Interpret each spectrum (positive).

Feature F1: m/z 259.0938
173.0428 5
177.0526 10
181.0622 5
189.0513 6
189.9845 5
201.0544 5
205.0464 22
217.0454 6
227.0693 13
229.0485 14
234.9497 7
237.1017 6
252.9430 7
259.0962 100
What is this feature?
Mass differences fit C3H6 to 217.0454. Ion formula C15H15O4+; adduct and structure open. This scan alone may not settle the call. Eluted at 116 s.

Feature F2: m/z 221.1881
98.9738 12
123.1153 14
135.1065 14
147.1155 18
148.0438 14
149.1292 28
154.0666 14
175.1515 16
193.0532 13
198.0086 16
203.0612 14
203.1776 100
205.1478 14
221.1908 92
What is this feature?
Mass differences fit H2O to 203.1776. Ion formula C15H25O+; adduct and structure open. This scan alone may not settle the call. Eluted at 117 s.

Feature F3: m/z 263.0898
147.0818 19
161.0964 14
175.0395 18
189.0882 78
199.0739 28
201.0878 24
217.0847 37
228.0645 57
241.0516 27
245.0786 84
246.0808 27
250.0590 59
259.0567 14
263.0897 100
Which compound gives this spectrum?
Mass differences fit H2O to 245.0786, CH2O2 to 217.0847, CH2O2 + H2O to 199.0739, C2H2O3 to 189.0882. No formula scored well. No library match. Eluted at 118 s.

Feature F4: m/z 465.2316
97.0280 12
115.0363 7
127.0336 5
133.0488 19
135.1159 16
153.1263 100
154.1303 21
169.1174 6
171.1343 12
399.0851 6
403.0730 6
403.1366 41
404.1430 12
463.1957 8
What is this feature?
Ion formula probably C21H37O11+. Confidence 0.61. Eluted at 118 s.

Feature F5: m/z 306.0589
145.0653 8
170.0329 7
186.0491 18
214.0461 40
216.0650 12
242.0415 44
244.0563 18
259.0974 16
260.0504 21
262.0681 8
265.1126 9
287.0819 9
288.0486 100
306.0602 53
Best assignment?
Mass differences fit H2O to 288.0486, CH2O2 + H2O to 242.0415. Ion formula probably C14H12NO7+. This scan alone may not settle the call. Confidence 0.70. Eluted at 118 s.

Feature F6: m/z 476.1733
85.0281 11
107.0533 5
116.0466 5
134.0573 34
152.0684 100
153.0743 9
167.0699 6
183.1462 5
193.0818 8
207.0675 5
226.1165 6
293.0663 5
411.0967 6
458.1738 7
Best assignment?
Mass differences fit C12H20O10 to 152.0684. Ion formula C20H30NO12+; adduct and structure open. This scan alone may not settle the call. Confidence 0.95. Eluted at 118 s.

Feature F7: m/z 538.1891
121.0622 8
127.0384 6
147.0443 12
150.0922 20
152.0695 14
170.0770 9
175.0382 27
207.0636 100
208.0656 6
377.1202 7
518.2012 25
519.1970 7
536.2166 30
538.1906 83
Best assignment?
Ion C25H32NO12+, likely [M+H]+ of C25H31NO12; structure open. This scan alone may not settle the call. Confidence 0.91. Eluted at 121 s.
Chance of each structure for C25H31NO12 [M+H]+: COc1cc(C=CC(=O)OCC2OC(OCc3cnc(C)c(O)c3CO)C(O)C(O)C2O)cc(OC)c1O (in silico), p=0.16; other, p=0.84

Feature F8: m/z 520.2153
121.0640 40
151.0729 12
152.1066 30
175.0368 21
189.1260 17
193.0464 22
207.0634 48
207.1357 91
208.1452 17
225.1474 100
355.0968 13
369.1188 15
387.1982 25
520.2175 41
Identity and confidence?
No formula scored well. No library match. Eluted at 121 s.

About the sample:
Organism: Citrus sinensis
Instrument: maXis 4G
Preparation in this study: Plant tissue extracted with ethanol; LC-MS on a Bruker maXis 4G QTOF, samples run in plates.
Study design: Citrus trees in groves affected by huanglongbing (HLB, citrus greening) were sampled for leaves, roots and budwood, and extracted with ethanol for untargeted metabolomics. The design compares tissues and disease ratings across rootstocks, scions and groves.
Strain: Parson Brown
Genotype: rootstock: Sour Orange
Hlb disease rating: 2
Material: Leaf
Health: Unclassified
Dataset: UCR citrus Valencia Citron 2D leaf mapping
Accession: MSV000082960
